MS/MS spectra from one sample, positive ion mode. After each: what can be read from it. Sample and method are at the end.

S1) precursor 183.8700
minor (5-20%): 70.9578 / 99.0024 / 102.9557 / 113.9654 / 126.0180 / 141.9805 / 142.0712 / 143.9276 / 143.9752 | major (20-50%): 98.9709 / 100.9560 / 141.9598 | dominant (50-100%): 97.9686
Likely inorganic or metal-containing ion. Confidence 0.80. RT = 2.2 min

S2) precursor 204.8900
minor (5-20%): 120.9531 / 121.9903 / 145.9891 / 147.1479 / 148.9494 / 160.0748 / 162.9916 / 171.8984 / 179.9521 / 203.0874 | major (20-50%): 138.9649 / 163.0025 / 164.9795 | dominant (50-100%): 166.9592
Likely inorganic or metal-containing ion. Confidence 0.65. RT = 2.4 min

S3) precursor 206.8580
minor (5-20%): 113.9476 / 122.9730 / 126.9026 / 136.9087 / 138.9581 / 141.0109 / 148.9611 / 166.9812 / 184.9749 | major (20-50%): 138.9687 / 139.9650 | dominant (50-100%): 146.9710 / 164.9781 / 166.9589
Likely inorganic or metal-containing ion. Confidence 0.65. RT = 2.1 min

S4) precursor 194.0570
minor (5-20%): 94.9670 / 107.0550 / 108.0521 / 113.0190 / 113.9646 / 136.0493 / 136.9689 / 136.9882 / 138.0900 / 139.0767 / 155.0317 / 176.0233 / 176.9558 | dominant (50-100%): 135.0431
Formula candidates: C8H8N3O3+ 0.19. RT = 2.1 min

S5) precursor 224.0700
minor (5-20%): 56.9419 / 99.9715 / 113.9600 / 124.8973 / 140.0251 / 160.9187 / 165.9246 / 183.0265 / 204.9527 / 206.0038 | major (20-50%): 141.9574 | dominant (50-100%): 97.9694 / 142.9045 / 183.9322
Likely inorganic or metal-containing ion. A better scan would help confirm this. Confidence 0.78. RT = 2.3 min

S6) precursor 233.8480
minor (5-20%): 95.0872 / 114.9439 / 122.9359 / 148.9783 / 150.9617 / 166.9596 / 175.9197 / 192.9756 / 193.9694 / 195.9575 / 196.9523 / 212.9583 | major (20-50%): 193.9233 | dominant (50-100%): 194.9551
Likely inorganic or metal-containing ion. Confidence 0.65. RT = 2.1 min

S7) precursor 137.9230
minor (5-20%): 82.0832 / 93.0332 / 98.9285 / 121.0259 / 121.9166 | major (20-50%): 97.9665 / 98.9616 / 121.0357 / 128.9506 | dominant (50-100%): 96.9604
Likely inorganic or metal-containing ion. Confidence 0.80. RT = 2.2 min

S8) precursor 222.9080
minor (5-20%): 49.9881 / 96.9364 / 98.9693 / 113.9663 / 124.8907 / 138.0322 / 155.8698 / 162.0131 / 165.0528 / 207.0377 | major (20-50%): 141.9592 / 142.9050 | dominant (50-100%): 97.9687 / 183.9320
Likely inorganic or metal-containing ion. Confidence 0.80. RT = 2.3 min

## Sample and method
Instrument: Xevo TQ MS
Study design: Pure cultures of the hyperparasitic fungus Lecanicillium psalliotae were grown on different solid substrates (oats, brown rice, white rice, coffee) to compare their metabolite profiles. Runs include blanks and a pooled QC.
Run type: blank
Project: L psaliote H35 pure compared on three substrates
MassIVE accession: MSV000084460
